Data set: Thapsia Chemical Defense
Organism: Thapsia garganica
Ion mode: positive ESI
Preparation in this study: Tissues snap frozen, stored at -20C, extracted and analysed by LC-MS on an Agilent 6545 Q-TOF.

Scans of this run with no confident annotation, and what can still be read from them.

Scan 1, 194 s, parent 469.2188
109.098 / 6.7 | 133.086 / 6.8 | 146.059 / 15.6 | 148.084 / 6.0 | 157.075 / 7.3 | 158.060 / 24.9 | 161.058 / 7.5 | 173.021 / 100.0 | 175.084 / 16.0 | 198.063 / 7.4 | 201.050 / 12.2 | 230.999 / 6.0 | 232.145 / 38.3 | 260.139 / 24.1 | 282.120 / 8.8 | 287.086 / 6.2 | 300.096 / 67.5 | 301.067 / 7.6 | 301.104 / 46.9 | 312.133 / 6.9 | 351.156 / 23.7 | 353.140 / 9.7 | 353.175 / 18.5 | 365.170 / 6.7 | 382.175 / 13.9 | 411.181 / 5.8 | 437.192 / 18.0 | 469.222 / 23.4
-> Likely formula C25H34O7 ([M+Na]+, ion C25H34NaO7+). This scan alone may not settle the call.

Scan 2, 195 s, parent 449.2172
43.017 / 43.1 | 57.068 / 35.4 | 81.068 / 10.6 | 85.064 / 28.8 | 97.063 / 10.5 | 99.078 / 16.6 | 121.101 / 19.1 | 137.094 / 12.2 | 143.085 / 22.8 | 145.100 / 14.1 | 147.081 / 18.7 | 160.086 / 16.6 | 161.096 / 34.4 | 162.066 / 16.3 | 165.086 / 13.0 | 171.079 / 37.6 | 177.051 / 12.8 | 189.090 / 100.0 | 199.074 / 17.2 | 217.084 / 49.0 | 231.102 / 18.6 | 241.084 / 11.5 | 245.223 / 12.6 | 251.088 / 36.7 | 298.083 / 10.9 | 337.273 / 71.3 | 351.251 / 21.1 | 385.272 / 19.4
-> Best ion formula, uncertain: C24H33O8+.

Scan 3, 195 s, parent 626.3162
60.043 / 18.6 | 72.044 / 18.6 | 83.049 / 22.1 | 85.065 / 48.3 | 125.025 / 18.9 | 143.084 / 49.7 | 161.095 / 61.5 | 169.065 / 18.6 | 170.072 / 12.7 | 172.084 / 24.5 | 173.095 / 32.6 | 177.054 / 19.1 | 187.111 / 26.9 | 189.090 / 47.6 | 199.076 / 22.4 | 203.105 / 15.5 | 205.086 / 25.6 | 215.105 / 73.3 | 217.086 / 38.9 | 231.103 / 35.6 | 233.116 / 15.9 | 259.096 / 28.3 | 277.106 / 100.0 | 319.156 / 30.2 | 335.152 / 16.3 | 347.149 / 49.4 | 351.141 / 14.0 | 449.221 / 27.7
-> Best ion formula, uncertain: C31H48NO12+. This ion alone may not settle the call.

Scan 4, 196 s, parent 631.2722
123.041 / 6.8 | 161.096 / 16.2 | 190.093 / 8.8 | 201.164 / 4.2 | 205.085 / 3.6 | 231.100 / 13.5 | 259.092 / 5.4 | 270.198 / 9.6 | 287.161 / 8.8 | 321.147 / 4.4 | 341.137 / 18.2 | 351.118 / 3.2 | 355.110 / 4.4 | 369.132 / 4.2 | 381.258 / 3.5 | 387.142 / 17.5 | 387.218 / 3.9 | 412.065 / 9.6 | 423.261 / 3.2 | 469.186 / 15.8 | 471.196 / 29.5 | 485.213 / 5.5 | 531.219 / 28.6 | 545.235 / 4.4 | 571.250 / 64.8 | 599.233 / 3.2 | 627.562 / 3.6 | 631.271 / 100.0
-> Best ion formula, uncertain: C31H44NaO12+.

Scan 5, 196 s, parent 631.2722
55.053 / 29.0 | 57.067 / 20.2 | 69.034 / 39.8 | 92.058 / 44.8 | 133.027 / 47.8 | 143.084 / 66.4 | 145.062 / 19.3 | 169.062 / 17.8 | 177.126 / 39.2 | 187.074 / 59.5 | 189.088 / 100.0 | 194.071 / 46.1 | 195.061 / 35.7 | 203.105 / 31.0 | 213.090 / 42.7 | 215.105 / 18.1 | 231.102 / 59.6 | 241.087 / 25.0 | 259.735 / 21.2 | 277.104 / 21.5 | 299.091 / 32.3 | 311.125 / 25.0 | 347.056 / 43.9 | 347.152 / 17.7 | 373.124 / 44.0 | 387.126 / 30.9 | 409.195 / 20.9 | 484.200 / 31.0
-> Best ion formula, uncertain: C31H44NaO12+. This scan alone may not settle the call.

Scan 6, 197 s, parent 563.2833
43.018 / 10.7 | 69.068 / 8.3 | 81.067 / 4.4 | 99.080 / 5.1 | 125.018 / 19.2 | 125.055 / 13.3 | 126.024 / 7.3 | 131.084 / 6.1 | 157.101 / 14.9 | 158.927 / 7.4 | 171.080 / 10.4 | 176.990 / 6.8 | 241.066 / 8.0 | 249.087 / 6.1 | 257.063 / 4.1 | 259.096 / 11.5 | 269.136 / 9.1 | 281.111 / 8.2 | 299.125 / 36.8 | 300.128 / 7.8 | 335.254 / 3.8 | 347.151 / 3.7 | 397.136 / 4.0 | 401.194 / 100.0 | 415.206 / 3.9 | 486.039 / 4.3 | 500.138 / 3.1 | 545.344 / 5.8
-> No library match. No confident formula. By mass alone: 157.101 C12H13+, 69.068 C5H9+, 43.018 C2H3O+.

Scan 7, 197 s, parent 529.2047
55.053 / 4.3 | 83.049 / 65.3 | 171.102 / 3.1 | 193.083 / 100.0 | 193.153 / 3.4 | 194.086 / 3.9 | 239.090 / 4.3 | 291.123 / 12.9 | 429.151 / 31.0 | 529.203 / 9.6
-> [M+Na]+ of C26H34O10, probably Neohelmanthicin A, CC=C(C)C(=O)OC(c1cc(OC)c2c(c1)OCO2)C(C)OC(=O)C(C)(O)C(C)OC(=O)C(C)=CC. Class: Benzodioxoles.
Ranked candidates for C26H34O10 [M+Na]+: 0.73 Neohelmanthicin A, CC=C(C)C(=O)OC(c1cc(OC)c2c(c1)OCO2)C(C)OC(=O)C(C)(O)C(C)OC(=O)C(C)=CC | 0.03 CC=C(C)C(=O)OC(c1cc(OC)c2c(c1)OCO2)C(C)OC(=O)C(C)(OC(=O)C(C)=CC)C(C)O | 0.24 none of these

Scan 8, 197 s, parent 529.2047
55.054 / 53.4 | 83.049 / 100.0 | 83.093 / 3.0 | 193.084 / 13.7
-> Tentatively Neohelmanthicin A, CC=C(C)C(=O)OC(c1cc(OC)c2c(c1)OCO2)C(C)OC(=O)C(C)(O)C(C)OC(=O)C(C)=CC (C26H34O10, [M+Na]+).
Ranked candidates for C26H34O10 [M+Na]+: 0.60 Neohelmanthicin A, CC=C(C)C(=O)OC(c1cc(OC)c2c(c1)OCO2)C(C)OC(=O)C(C)(O)C(C)OC(=O)C(C)=CC | 0.40 none of these

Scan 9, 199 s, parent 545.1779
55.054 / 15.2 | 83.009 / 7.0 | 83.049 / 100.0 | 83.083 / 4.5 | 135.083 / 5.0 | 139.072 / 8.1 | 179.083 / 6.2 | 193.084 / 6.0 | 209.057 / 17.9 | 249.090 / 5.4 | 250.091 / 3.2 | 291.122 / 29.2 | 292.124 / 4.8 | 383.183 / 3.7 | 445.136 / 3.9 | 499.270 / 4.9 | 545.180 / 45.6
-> Tentatively Neohelmanthicin A, CC=C(C)C(=O)OC(c1cc(OC)c2c(c1)OCO2)C(C)OC(=O)C(C)(O)C(C)OC(=O)C(C)=CC (C26H34O10, [M+K]+).
Ranked candidates for C26H34O10 [M+K]+: 0.69 Neohelmanthicin A, CC=C(C)C(=O)OC(c1cc(OC)c2c(c1)OCO2)C(C)OC(=O)C(C)(O)C(C)OC(=O)C(C)=CC | 0.31 none of these

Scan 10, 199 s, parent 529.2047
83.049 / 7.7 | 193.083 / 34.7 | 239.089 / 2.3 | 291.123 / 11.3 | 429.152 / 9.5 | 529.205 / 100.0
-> [M+Na]+ of C26H34O10, probably Neohelmanthicin A, CC=C(C)C(=O)OC(c1cc(OC)c2c(c1)OCO2)C(C)OC(=O)C(C)(O)C(C)OC(=O)C(C)=CC. Class: Benzodioxoles.
Ranked candidates for C26H34O10 [M+Na]+: 0.73 Neohelmanthicin A, CC=C(C)C(=O)OC(c1cc(OC)c2c(c1)OCO2)C(C)OC(=O)C(C)(O)C(C)OC(=O)C(C)=CC | 0.03 CC=C(C)C(=O)OC(c1cc(OC)c2c(c1)OCO2)C(C)OC(=O)C(C)(OC(=O)C(C)=CC)C(C)O | 0.24 none of these

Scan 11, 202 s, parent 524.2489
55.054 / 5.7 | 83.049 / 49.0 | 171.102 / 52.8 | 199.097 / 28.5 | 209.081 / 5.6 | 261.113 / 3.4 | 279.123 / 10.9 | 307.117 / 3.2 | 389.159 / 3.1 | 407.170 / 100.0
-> Tentatively Neohelmanthicin A, CC=C(C)C(=O)OC(c1cc(OC)c2c(c1)OCO2)C(C)OC(=O)C(C)(O)C(C)OC(=O)C(C)=CC (C26H34O10, [M+NH4]+). Class: Benzodioxoles.
Ranked candidates for C26H34O10 [M+NH4]+: 0.53 Neohelmanthicin A, CC=C(C)C(=O)OC(c1cc(OC)c2c(c1)OCO2)C(C)OC(=O)C(C)(O)C(C)OC(=O)C(C)=CC | 0.04 CC=C(C)C(=O)OC(c1cc(OC)c2c(c1)OCO2)C(C)OC(=O)C(C)(OC(=O)C(C)=CC)C(C)O | 0.43 none of these

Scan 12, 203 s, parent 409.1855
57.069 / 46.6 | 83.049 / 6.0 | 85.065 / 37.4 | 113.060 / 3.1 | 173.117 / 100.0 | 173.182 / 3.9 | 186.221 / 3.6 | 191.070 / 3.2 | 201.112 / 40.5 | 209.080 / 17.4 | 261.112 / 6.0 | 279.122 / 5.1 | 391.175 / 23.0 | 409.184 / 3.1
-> Best ion formula, uncertain: C21H29O8+.

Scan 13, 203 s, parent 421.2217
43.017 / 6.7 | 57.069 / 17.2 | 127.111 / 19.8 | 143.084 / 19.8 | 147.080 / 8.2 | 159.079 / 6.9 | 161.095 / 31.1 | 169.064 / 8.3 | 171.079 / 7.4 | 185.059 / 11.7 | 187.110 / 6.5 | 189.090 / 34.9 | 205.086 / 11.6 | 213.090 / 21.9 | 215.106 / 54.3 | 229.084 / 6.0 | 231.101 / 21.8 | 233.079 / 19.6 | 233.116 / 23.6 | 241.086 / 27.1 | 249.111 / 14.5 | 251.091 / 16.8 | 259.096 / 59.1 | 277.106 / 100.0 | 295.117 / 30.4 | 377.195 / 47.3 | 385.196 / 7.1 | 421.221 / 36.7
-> Best ion formula, uncertain: C23H33O7+.

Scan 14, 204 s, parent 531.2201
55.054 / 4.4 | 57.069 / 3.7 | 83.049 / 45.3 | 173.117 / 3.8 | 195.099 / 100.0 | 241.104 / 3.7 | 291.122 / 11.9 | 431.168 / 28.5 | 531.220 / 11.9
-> Tentatively CC=C(C)C(=O)OC(c1cc(OC)c2c(c1)OCO2)C(C)OC(=O)C(C)(O)C(C)OC(=O)CC(C)C or a related isomer (C26H36O10, [M+Na]+). Class: Benzodioxoles.
Ranked candidates for C26H36O10 [M+Na]+: 0.37 CC=C(C)C(=O)OC(c1cc(OC)c2c(c1)OCO2)C(C)OC(=O)C(C)(O)C(C)OC(=O)CC(C)C | 0.26 CC=C(C)C(=O)OC(c1cc(OC)c2c(c1)OCO2)C(C)OC(=O)C(C)(O)C(C)OC(=O)C(C)CC | 0.07 COc1cc(C(OC(=O)C=C(C)C)C(C)OC(=O)C(C)(O)C(C)OC(=O)CC(C)C)cc2c1OCO2 | 0.30 none of these

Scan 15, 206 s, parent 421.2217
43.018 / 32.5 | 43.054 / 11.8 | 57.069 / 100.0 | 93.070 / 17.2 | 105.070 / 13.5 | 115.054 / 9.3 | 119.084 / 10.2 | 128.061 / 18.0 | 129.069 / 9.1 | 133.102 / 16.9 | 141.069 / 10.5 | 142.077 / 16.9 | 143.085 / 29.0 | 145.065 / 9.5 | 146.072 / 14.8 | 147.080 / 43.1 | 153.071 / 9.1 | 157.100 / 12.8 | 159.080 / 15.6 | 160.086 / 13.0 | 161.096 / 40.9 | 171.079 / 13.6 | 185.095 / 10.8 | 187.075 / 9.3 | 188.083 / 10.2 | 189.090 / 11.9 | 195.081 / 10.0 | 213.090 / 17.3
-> Likely formula C23H32O7 ([M+H]+, ion C23H33O7+).

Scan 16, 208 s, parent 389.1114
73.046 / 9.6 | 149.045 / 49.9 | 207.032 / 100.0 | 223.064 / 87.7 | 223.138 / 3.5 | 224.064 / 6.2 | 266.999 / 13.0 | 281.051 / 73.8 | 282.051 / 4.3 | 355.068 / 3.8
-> Likely siloxane background ion.

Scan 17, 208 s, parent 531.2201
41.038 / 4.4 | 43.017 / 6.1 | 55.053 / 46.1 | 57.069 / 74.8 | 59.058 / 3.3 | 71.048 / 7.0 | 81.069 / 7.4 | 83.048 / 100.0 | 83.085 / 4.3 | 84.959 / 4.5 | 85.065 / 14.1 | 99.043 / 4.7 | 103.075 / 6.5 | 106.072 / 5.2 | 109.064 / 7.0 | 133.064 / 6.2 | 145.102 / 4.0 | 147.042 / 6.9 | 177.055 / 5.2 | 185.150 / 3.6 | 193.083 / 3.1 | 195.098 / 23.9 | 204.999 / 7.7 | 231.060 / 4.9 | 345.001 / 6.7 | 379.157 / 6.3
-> Tentatively CC=C(C)C(=O)OC(c1cc(OC)c2c(c1)OCO2)C(C)OC(=O)C(C)(O)C(C)OC(=O)CC(C)C or a related isomer (C26H36O10, [M+Na]+). Class: Benzodioxoles.
Ranked candidates for C26H36O10 [M+Na]+: 0.34 CC=C(C)C(=O)OC(c1cc(OC)c2c(c1)OCO2)C(C)OC(=O)C(C)(O)C(C)OC(=O)CC(C)C | 0.15 CC=C(C)C(=O)OC(c1cc(OC)c2c(c1)OCO2)C(C)OC(=O)C(C)(O)C(C)OC(=O)C(C)CC | 0.05 COc1cc(C(OC(=O)C=C(C)C)C(C)OC(=O)C(C)(O)C(C)OC(=O)CC(C)C)cc2c1OCO2 | 0.46 none of these

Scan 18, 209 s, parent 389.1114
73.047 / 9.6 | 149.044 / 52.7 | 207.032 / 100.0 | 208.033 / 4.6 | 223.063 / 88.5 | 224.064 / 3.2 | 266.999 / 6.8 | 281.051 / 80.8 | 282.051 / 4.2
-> Likely siloxane background ion.

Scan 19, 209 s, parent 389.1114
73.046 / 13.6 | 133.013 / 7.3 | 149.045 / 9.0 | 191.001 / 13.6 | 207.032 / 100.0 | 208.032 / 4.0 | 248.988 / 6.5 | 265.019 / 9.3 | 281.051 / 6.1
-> Likely siloxane background ion.
